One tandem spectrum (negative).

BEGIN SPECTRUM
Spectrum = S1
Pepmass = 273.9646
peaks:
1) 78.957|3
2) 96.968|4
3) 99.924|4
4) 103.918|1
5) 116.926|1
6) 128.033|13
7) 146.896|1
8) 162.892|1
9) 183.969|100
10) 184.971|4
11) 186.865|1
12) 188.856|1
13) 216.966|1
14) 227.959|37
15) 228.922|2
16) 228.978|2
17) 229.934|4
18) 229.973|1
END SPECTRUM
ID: Likely inorganic or metal-containing ion. (p = 0.65). Eluted at 2.6 min. Collision energy 30.

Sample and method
Organism: Homo sapiens
Study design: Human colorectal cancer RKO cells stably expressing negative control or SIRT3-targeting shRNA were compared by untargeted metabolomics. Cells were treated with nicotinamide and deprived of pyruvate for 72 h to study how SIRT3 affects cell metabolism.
Strain: RKO
Method: negative mode, HSS T3 reversed phase
Time: 72 h pyruvate deprivation
Treatment: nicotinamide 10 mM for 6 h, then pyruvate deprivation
Genotype: wild type (negative control shRNA)
Material: colorectal cancer cells
Title: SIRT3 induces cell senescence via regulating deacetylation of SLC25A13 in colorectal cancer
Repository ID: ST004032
